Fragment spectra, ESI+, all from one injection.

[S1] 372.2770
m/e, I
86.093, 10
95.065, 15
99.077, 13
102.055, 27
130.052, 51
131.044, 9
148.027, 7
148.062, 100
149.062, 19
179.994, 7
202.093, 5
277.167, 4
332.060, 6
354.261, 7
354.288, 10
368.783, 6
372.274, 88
Likely formula C20H37NO5 ([M+H]+, ion C20H38NO5+). Some main peaks are unassigned, so the spectrum may be mixed. RT 365 s.

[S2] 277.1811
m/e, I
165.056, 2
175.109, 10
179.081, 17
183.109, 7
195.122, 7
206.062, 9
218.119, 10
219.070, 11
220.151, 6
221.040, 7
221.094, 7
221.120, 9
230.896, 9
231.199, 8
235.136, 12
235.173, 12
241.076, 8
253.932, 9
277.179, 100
Tentative composition C17H25O3+. A better scan would help confirm this. RT 367 s.

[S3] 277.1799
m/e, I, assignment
165.055, 15, C9H9O3+
175.119, 6, 
179.102, 7, 
193.123, 15, C12H17O2+ (loss of C5H8O)
194.128, 7, 
221.117, 95, C13H17O3+ (loss of C4H8)
222.123, 21, 
277.180, 100, C17H25O3+ precursor
Tentative composition C17H25O3+. Confidence 0.61. RT 344 s.

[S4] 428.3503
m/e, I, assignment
96.089, 18, 
113.058, 25, 
129.105, 14, 
159.067, 16, 
186.128, 6, C13H16N+
235.223, 12, 
235.250, 7, 
252.268, 11, C17H34N+
270.238, 14, 
270.275, 7, 
341.312, 6, C20H41N2O2+ (loss of C3H5NO2)
410.349, 11, 
411.320, 100, C23H43N2O4+ (loss of NH3)
412.321, 20, 
413.265, 8, 
416.145, 5, 
428.347, 12, C23H46N3O4+ precursor
Likely formula C23H45N3O4 ([M+H]+, ion C23H46N3O4+). A better scan would help confirm this. Confidence 0.72. RT 384 s.

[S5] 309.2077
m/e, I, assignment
85.032, 5, 
115.040, 56, C5H7O3+
116.045, 6, 
137.057, 5, 
157.084, 5, C8H13O3+
161.101, 6, 
175.115, 10, 
176.121, 5, 
188.084, 5, 
193.106, 8, 
219.133, 5, 
220.971, 5, 
221.054, 5, 
221.074, 6, 
221.117, 80, C13H17O3+ (loss of C5H12O)
222.120, 12, 
225.150, 5, C13H21O3+ (loss of C5H8O)
232.162, 5, 
239.122, 5, 
249.184, 6, C16H25O2+ (loss of C2H4O2)
253.147, 30, 
277.134, 6, 
277.181, 17, C17H25O3+ (loss of CH4O)
278.242, 6, 
281.209, 5, C17H29O3+ (loss of CO)
291.207, 5, 
291.262, 6, 
309.209, 100, C18H29O4+ precursor
Tentative composition C18H29O4+. A better scan would help confirm this. Confidence 0.76. RT 355 s.

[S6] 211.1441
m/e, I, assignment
165.131, 6, 
183.149, 8, C10H19N2O+ (loss of CO)
211.145, 100, C11H19N2O2+ precursor
Likely formula C11H18N2O2 ([M+H]+, ion C11H19N2O2+). A better scan would help confirm this. Confidence 0.78. RT 372 s.
Chance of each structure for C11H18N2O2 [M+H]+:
- Cyclo(proline-leucine), CC(C)CC1NC(=O)C2CCCN2C1=O (0.21)
- other (0.79)

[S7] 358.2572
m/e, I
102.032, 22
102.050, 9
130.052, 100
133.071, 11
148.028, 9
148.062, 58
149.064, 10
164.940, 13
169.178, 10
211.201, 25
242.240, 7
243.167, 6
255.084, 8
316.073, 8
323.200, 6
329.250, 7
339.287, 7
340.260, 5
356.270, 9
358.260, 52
The ion is C19H36NO5+. Some main peaks are unassigned, so the spectrum may be mixed. RT 352 s.

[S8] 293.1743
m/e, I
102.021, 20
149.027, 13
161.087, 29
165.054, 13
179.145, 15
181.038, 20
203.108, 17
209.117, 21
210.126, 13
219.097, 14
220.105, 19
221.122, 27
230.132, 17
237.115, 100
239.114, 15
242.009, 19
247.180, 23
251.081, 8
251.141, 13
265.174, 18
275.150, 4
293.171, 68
Tentative composition C17H25O4+. A better scan would help confirm this. Some main peaks are unassigned, so the spectrum may be mixed. RT 367 s.

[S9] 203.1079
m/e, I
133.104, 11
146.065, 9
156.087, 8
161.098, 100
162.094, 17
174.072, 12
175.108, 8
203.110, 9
The ion is C13H15O2+. A better scan would help confirm this. Some main peaks are unassigned, so the spectrum may be mixed. RT 365 s.

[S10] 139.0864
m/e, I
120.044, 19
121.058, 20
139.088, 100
Tentative composition C7H11N2O+. A better scan would help confirm this. RT 354 s.

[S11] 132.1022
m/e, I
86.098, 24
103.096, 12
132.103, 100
The ion is C6H14NO2+. A better scan would help confirm this. RT 353 s.

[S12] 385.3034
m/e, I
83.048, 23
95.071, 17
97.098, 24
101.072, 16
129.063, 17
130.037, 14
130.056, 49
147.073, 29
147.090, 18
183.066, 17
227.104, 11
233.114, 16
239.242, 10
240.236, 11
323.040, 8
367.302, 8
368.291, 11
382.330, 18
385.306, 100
The ion is C21H41N2O4+. A better scan would help confirm this. RT 375 s.

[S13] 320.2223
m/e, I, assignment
103.054, 6, C8H7+
120.083, 33, 
155.144, 8, C10H19O+
166.021, 4, 
166.086, 100, C9H12NO2+
167.082, 7, 
274.191, 5, 
279.191, 7, 
320.222, 21, C19H30NO3+ precursor
Likely Phe-C10:0, CCCCCCCCCC(=O)NC(Cc1ccccc1)C(=O)O or a close isomer (C19H29NO3, [M+H]+). A better scan would help confirm this. Confidence 0.71. RT 344 s.
Chance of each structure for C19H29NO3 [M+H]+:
- Phe-C10:0, CCCCCCCCCC(=O)NC(Cc1ccccc1)C(=O)O (0.42)
- 2-(3,7-dimethyloctanoylamino)-3-phenylpropanoic acid, CC(C)CCCC(C)CC(=O)NC(Cc1ccccc1)C(=O)O (0.12)
- other (0.46)

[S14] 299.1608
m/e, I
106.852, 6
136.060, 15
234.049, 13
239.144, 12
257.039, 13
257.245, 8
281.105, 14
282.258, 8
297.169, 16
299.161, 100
The ion is C17H24NaO3+. This ion alone may not settle the call. RT 358 s.

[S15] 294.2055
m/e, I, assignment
137.058, 5, 
165.058, 10, 
197.128, 4, 
221.118, 100, C13H17O3+ (loss of C4H11N)
222.122, 17, 
249.187, 4, C16H25O2+ (loss of CH3NO)
253.171, 4, 
277.182, 52, C17H25O3+ (loss of NH3)
278.190, 6, 
Likely formula C17H24O3 ([M+NH4]+, ion C17H28NO3+). Confidence 0.87. RT 344 s.

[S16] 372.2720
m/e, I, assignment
102.059, 23, 
130.050, 100, C5H8NO3+
137.130, 11, 
148.062, 48, C5H10NO4+
148.142, 11, 
149.067, 10, 
207.170, 20, 
225.228, 22, 
242.241, 21, 
244.153, 13, C12H22NO4+
253.096, 27, 
330.926, 15, 
354.263, 25, C20H36NO4+ (loss of H2O)
372.267, 70, 
372.275, 92, C20H38NO5+ precursor
Likely formula C20H37NO5 ([M+H]+, ion C20H38NO5+). Confidence 0.84. RT 365 s.
Chance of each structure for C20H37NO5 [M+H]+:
- 4-(dodecanoylamino)-5-oxo-5-propan-2-yloxypentanoic acid, CCCCCCCCCCCC(=O)NC(CCC(=O)O)C(=O)OC(C)C (0.08)
- 2-(pentadecanoylamino)pentanedioic acid, CCCCCCCCCCCCCCC(=O)NC(CCC(=O)O)C(=O)O (in silico) (0.06)
- 2-(dodecanoylamino)-5-oxo-5-propan-2-yloxypentanoic acid, CCCCCCCCCCCC(=O)NC(CCC(=O)OC(C)C)C(=O)O (0.05)
- other (0.81)

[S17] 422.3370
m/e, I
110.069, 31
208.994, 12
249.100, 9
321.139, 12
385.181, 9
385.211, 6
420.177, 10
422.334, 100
Tentative composition C24H44N3O3+. A better scan would help confirm this. RT 370 s.

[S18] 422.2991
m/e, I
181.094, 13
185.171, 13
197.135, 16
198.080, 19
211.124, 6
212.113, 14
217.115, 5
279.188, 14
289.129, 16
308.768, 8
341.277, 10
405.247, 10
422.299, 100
The ion is C21H41N3NaO4+. This ion alone may not settle the call. RT 347 s.

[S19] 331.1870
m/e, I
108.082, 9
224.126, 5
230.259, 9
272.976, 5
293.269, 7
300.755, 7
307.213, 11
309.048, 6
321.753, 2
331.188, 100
The ion is C18H28NaO4+. This ion alone may not settle the call. RT 355 s.

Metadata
Organism: Staphylococcus epidermidis
MS platform: maXis
Material: bacterial culture supernatant extract
Extract: methanol
Setting: healthy human skin isolate
Medium: Tryptic Soy Broth
Data set: Staphylococcus healthy skin isolates
